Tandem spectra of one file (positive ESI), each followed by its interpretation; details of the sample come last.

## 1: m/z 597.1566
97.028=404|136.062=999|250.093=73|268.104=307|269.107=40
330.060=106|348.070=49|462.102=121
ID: Tentatively Nc1ncnc2c1ncn2C1OC(COP(=O)(O)OC2C(CO)OC(n3cnc4c(N)ncnc43)C2O)C(O)C1O or a related isomer (C20H25N10O10P, [M+H]+). Likely class: Purine nucleotides. Confidence 0.52. It comes off at 5.1 min.
Fragment ions: 97.028 C5H5O2+; 136.062 C5H6N5+
Candidates for C20H25N10O10P [M+H]+, with the chance of each: Nc1ncnc2c1ncn2C1OC(COP(=O)(O)OC2C(CO)OC(n3cnc4c(N)ncnc43)C2O)C(O)C1O, p=32%; Nc1ncnc2c1ncn2C1OC(COP(=O)(O)OC2C(O)C(CO)OC2n2cnc3c(N)ncnc32)C(O)C1O, p=10%; Nc1ncnc2c1ncn2C1OC(COP(=O)(O)OCC2OC(n3cnc4c(N)ncnc43)C(O)C2O)C(O)C1O, p=4%; COC1OC(n2cnc3c(N)ncnc32)C(O)C1OP(=O)(O)OCC1OC(n2cnc3c(N)ncnc32)C(O)C1O, p=4%; something else, p=50%

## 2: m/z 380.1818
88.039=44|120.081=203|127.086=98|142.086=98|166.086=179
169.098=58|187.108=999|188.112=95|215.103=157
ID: [M+H]+ of C18H25N3O6; probably Asp-Val-Phe, CC(C)C(NC(=O)C(N)CC(=O)O)C(=O)NC(Cc1ccccc1)C(=O)O or a near isomer. Likely class: Polypeptides. Confidence 0.71. It comes off at 5.0 min.
Fragment ions: 88.039 C3H6NO2+; 120.081 C8H10N+; 127.086 C6H11N2O+; 142.086 C7H12NO2+; 166.086 C9H12NO2+; 169.098 C8H13N2O2+; 187.108 C8H15N2O3+; 215.103 C9H15N2O4+
Candidates for C18H25N3O6 [M+H]+, with the chance of each: Asp-Val-Phe, CC(C)C(NC(=O)C(N)CC(=O)O)C(=O)NC(Cc1ccccc1)C(=O)O, p=71%; something else, p=29%

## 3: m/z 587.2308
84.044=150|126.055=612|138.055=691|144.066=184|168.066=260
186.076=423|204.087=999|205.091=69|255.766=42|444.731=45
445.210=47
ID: Ion C22H39N2O16+, likely [M+H]+ of C22H38N2O16; structure open. Likely class: Organooxygen compounds. Confidence 0.99. It comes off at 4.9 min.
Fragment ions: 84.044 C4H6NO+; 126.055 C6H8NO2+; 138.055 C7H8NO2+; 144.066 C6H10NO3+; 168.066 C8H10NO3+; 186.076 C8H12NO4+; 204.087 C8H14NO5+
Candidates for C22H38N2O16 [M+H]+, with the chance of each: beta-Gal-(1->3)-[beta-GlcNAc-(1->6)]-GalNAc, CC(=O)NC1C(OCC2OC(O)C(NC(C)=O)C(OC3OC(CO)C(O)C(O)C3O)C2O)OC(CO)C(O)C1O, p=22%; something else, p=78%

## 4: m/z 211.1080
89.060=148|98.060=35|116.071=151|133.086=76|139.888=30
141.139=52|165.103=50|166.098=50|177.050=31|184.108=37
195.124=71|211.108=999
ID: Ion formula probably C10H15N2O3+. Confidence 0.83. It comes off at 4.9 min.
Fragment ions: 89.060 C4H9O2+; 98.060 C5H8NO+; 116.071 C5H10NO2+ (C5H5NO lost); 133.086 C6H13O3+ (C4H2N2 lost); 165.103 C9H13N2O+ (CH2O2 lost); 211.108 C10H15N2O3+ precursor

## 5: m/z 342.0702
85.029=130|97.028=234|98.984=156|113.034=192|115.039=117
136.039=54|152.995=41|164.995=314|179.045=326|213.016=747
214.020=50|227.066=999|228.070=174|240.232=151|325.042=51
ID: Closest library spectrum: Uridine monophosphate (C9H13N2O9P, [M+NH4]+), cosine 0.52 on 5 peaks; too weak to name it. Formula candidates: C9H17N3O9P+ (score 0.36, explains 81%); C14H13N3NaO6+ (score 0.09, explains 81%). By mass alone: 115.039 C5H7O3+, 113.034 C4H5N2O2+, 97.028 C5H5O2+, 85.029 C4H5O2+. It comes off at 4.9 min.

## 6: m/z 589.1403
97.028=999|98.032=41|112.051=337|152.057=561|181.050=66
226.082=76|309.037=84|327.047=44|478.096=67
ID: Tentatively Nc1ccn(C2OC(COP(=O)(O)OC3C(CO)OC(n4cnc5c(=O)[nH]c(N)nc54)C3O)C(O)C2O)c(=O)n1 or a related isomer (C19H25N8O12P, [M+H]+). Likely class: Pyrimidine nucleotides. Confidence 0.52. It comes off at 5.3 min.
Fragment ions: 97.028 C5H5O2+; 112.051 C4H6N3O+; 152.057 C5H6N5O+; 181.050 C9H9O4+
Candidates for C19H25N8O12P [M+H]+, with the chance of each: Nc1ccn(C2OC(COP(=O)(O)OC3C(CO)OC(n4cnc5c(=O)[nH]c(N)nc54)C3O)C(O)C2O)c(=O)n1, p=16%; Nc1ccn(C2OC(CO)C(OP(=O)(O)OCC3OC(n4cnc5c(=O)[nH]c(N)nc54)C(O)C3O)C2O)c(=O)n1, p=6%; N=c1ccn(C2OC(CO)C(O)C2OP(=O)(O)OCC2OC(n3cnc4c(O)nc(=N)[nH]c43)C(O)C2O)c(O)n1, p=3%; something else, p=75%

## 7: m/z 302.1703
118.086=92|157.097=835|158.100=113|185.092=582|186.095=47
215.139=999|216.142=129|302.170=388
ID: Tentatively Ser-Pro-Val, CC(C)C(NC(=O)C1CCCN1C(=O)C(N)CO)C(=O)O or a related isomer (C13H23N3O5, [M+H]+). Likely class: Carboxylic acids and derivatives. Confidence 0.69. It comes off at 5.2 min.
Fragment ions: 118.086 C5H12NO2+; 157.097 C7H13N2O2+; 185.092 C8H13N2O3+; 215.139 C10H19N2O3+ (C3H5NO2 lost); 302.170 C13H24N3O5+ precursor
Candidates for C13H23N3O5 [M+H]+, with the chance of each: Ser-Pro-Val, CC(C)C(NC(=O)C1CCCN1C(=O)C(N)CO)C(=O)O, p=69%; something else, p=31%

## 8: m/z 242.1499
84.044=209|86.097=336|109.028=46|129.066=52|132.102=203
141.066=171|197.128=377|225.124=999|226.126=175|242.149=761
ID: Tentatively CC(C)CC1NC(=O)C(CCC(N)=O)NC1=O or a related isomer (C11H19N3O3, [M+H]+). Likely class: Carboxylic acids and derivatives. Confidence 0.52. It comes off at 5.2 min.
Fragment ions: 84.044 C4H6NO+; 86.097 C5H12N+; 109.028 C6H5O2+; 129.066 C5H9N2O2+; 132.102 C6H14NO2+; 141.066 C6H9N2O2+; 197.128 C10H17N2O2+ (CH3NO lost); 225.124 C11H17N2O3+ (NH3 lost); 242.149 C11H20N3O3+ precursor
Candidates for C11H19N3O3 [M+H]+, with the chance of each: CC(C)CC1NC(=O)C(CCC(N)=O)NC1=O, p=36%; 3-(5-butan-2-yl-3,6-dioxopiperazin-2-yl)propanamide, CCC(C)C1NC(=O)C(CCC(N)=O)NC1=O (in silico), p=3%; something else, p=61%

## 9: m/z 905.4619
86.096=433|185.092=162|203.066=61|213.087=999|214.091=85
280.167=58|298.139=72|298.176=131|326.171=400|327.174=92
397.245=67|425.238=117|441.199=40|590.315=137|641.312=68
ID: Ion C42H65N8O14+, likely [M+H]+ of C42H64N8O14; structure open. Confidence 0.72. It comes off at 5.3 min.
Fragment ions: 86.096 C5H12N+; 185.092 C8H13N2O3+; 203.066 C7H11N2O5+; 213.087 C9H13N2O4+; 280.167 C14H22N3O3+; 298.176 C14H24N3O4+

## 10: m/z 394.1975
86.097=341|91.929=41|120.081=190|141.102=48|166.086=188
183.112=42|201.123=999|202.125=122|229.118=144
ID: Tentatively Asp-Ile-Phe, CCC(C)C(NC(=O)C(N)CC(=O)O)C(=O)NC(Cc1ccccc1)C(=O)O or a related isomer (C19H27N3O6, [M+H]+). Likely class: Polypeptides. Confidence 0.52. It comes off at 4.9 min.
Fragment ions: 86.097 C5H12N+; 120.081 C8H10N+; 141.102 C7H13N2O+; 166.086 C9H12NO2+; 201.123 C9H17N2O3+; 229.118 C10H17N2O4+
Candidates for C19H27N3O6 [M+H]+, with the chance of each: Asp-Ile-Phe, CCC(C)C(NC(=O)C(N)CC(=O)O)C(=O)NC(Cc1ccccc1)C(=O)O, p=52%; Asp-Leu-Phe, CC(C)CC(NC(=O)C(N)CC(=O)O)C(=O)NC(Cc1ccccc1)C(=O)O, p=7%; something else, p=41%

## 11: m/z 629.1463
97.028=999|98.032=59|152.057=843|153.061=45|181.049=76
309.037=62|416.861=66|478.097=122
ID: Ion C20H26N10O12P+, likely [M+H]+ of C20H25N10O12P; structure open. Likely class: Purine nucleotides. Confidence 0.93. It comes off at 5.2 min.
Fragment ions: 97.028 C5H5O2+; 152.057 C5H6N5O+
Candidates for C20H25N10O12P [M+H]+, with the chance of each: Nc1nc2c(ncn2C2OC(COP(=O)(O)OC3C(CO)OC(n4cnc5c(=O)[nH]c(N)nc54)C3O)C(O)C2O)c(=O)[nH]1, p=26%; Nc1nc2c(ncn2C2OC(COP(=O)(O)OC3C(O)C(CO)OC3n3cnc4c(=O)[nH]c(N)nc43)C(O)C2O)c(=O)[nH]1, p=15%; Nc1nc2c(ncn2C2OC(COP(=O)(O)OCC3OC(n4cnc5c(=O)[nH]c(N)nc54)C(O)C3O)C(O)C2O)c(=O)[nH]1, p=9%; something else, p=50%

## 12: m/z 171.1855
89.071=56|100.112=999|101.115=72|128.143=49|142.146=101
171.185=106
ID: Ion C10H23N2+, likely [M+H]+ of C10H22N2; structure open. Confidence 0.89. It comes off at 5.1 min.
Fragment ions: 100.112 C6H14N+ (C4H9N lost); 128.143 C8H18N+ (C2H5N lost); 171.185 C10H23N2+ precursor

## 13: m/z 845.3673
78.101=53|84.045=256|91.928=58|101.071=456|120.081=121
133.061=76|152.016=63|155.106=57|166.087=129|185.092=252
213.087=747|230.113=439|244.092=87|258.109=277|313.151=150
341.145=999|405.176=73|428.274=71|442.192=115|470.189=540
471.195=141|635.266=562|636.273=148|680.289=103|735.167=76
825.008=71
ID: By mass alone: 166.087 C9H12NO2+, 120.081 C8H10N+, 101.071 C4H9N2O+, 84.045 C4H6NO+. It comes off at 5.2 min.

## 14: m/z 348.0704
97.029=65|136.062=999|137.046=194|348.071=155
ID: Likely adenosine 5'-monophosphate, Nc1ncnc2c1ncn2C1OC(COP(=O)(O)O)C(O)C1O (C10H14N5O7P, [M+H]+). Likely class: Purine nucleotides. Confidence 0.77. It comes off at 5.2 min.
Fragment ions: 97.029 C5H5O2+; 136.062 C5H6N5+ protonated adenine; 137.046 C5H5N4O+; 348.071 C10H15N5O7P+ precursor
Candidates for C10H14N5O7P [M+H]+, with the chance of each: adenosine 5'-monophosphate, Nc1ncnc2c1ncn2C1OC(COP(=O)(O)O)C(O)C1O, p=77%; 2'-Adenylic acid, Nc1ncnc2c1ncn2C1OC(CO)C(O)C1OP(=O)(O)O, p=5%; 3'-AMP, Nc1ncnc2c1ncn2C1OC(CO)C(OP(=O)(O)O)C1O, p=4%; 7-(5-O-phosphono-ribofuranosyl)-7H-purin-2-amine, N=c1nc2ncn(C3OC(COP(=O)(O)O)C(O)C3O)c2c[nH]1, p=3%; something else, p=11%

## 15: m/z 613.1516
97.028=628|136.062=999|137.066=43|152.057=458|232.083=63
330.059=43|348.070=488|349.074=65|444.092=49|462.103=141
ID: Ion C20H26N10O11P+, likely [M+H]+ of C20H25N10O11P; structure open. Likely class: Purine nucleotides. Confidence 0.97. It comes off at 5.1 min.
Fragment ions: 97.028 C5H5O2+; 136.062 C5H6N5+; 152.057 C5H6N5O+; 232.083 C10H10N5O2+
Candidates for C20H25N10O11P [M+H]+, with the chance of each: Nc1nc2c(ncn2C2OC(CO)C(OP(=O)(O)OCC3OC(n4cnc5c(N)ncnc54)C(O)C3O)C2O)c(=O)[nH]1, p=14%; Nc1nc2c(ncn2C2OC(CO)C(O)C2OP(=O)(O)OCC2OC(n3cnc4c(N)ncnc43)C(O)C2O)c(=O)[nH]1, p=10%; Nc1nc2c(ncn2C2OC(COP(=O)(O)OC3C(CO)OC(n4cnc5c(N)ncnc54)C3O)C(O)C2O)c(=O)[nH]1, p=8%; something else, p=68%

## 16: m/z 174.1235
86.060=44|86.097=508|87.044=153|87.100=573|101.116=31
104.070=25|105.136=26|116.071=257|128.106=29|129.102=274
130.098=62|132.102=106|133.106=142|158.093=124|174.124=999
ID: Ion formula probably C7H16N3O2+. Confidence 0.51. It comes off at 5.0 min.
Fragment ions: 86.060 C4H8NO+ (C3H8N2O lost); 86.097 C5H12N+ (C2H4N2O2 lost); 87.044 C4H7O2+ (C3H9N3 lost); 104.070 C4H10NO2+ (C3H6N2 lost); 116.071 C5H10NO2+ (C2H6N2 lost); 129.102 C6H13N2O+ (CH3NO lost); 130.098 C5H12N3O+ (C2H4O lost); 132.102 C6H14NO2+ (CH2N2 lost); 158.093 C6H12N3O2+ (CH4 lost); 174.124 C7H16N3O2+ precursor

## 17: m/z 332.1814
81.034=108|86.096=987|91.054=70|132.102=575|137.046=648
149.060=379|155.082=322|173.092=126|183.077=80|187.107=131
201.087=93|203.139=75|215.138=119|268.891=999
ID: Ion formula probably C14H26N3O6+. The call may need more than this one scan. Confidence 0.70. It comes off at 5.3 min.
Fragment ions: 81.034 C5H5O+; 86.096 C5H12N+; 91.054 C7H7+; 132.102 C6H14NO2+; 149.060 C9H9O2+; 155.082 C7H11N2O2+; 173.092 C7H13N2O3+; 183.077 C8H11N2O3+; 187.107 C8H15N2O3+; 201.087 C8H13N2O4+; 203.139 C9H19N2O3+; 215.138 C10H19N2O3+

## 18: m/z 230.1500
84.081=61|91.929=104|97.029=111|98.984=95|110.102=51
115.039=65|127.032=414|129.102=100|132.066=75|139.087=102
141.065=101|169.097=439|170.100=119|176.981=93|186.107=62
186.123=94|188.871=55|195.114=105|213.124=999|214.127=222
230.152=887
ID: Precursor loses NH3 to 213.124, C3H9NO2 to 139.087. By mass alone: 141.065 C6H9N2O2+, 132.066 C5H10NO3+, 115.039 C5H7O3+, 97.029 C5H5O2+, 84.081 C5H10N+. It comes off at 5.3 min.

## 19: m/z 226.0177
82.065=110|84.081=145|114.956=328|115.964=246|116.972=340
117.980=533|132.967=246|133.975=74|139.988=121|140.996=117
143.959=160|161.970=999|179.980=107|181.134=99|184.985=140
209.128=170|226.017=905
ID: Likely inorganic or metal-containing ion. Confidence 0.80. It comes off at 5.2 min.

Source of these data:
Source: Homo sapiens
Instrument: Q Exactive
Study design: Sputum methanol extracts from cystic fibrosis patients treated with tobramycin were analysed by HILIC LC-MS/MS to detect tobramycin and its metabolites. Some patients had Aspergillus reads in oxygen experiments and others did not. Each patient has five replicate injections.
Aspergillus reads: absent
Clinical group: cystic fibrosis
Material: sputum
Method: HILIC positive DDA Q Exactive
Treatment: tobramycin
Extract: methanol, then water/methanol 4:1
Dataset: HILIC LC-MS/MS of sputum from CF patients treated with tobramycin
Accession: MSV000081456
